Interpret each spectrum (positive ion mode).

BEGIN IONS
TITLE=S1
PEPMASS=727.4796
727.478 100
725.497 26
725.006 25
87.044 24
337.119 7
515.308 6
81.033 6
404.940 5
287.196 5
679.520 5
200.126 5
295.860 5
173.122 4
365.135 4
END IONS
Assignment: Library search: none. No formula scored well. Low-mass fragments fit 87.044 C4H7O2+. Retention 6.6 min.

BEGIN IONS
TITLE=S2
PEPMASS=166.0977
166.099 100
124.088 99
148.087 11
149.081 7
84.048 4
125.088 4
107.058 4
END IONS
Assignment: Best ion formula, uncertain: C8H12N3O+. This scan alone may not settle the call. Retention 6.6 min.

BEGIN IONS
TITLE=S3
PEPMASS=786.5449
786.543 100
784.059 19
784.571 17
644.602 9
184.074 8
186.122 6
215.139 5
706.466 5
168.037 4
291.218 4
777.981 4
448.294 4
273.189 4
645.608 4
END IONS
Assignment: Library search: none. No formula scored well. Retention 6.6 min.

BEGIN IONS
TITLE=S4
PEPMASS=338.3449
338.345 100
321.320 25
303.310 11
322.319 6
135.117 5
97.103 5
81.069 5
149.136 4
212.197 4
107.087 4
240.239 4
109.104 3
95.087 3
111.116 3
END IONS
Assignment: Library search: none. No formula scored well. Low-mass fragments fit 135.117 C10H15+, 111.116 C8H15+, 107.087 C8H11+, 97.103 C7H13+, 95.087 C7H11+. Retention 6.6 min.

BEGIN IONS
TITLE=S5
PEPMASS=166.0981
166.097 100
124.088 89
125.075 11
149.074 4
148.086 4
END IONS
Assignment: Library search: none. Candidate ion formulas, none certain: C8H12N3O+ 0.83. Top candidate: [M+H]+ of C8H11N3O. Mass differences fit C2H2O to 124.088. Retention 6.5 min.

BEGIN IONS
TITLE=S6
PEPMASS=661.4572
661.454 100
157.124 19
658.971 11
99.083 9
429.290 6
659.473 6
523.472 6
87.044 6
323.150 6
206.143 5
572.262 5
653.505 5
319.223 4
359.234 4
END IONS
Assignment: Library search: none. No formula scored well. Low-mass fragments fit 87.044 C4H7O2+. Retention 6.6 min.

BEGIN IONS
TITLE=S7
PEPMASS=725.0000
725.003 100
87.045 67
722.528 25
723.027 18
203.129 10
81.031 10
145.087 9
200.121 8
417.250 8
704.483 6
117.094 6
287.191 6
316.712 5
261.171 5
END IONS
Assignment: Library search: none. No formula scored well. Low-mass fragments fit 145.087 C7H13O3+, 87.045 C4H7O2+. Retention 6.7 min.

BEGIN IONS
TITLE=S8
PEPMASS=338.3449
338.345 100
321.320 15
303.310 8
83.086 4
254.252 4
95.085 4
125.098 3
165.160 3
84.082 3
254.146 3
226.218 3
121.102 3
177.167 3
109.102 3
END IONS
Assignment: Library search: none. No formula scored well. Mass differences fit NH3 to 321.320. Low-mass fragments fit 121.102 C9H13+, 109.102 C8H13+, 95.085 C7H11+, 83.086 C6H11+. Retention 6.6 min.

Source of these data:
Mass spectrometer: impact
Sample: run type: blank; method: C18 reverse phase, ESI positive, Maxis Impact HD
Title: Malawi Legume Study
Tags: Stool, metabolomics
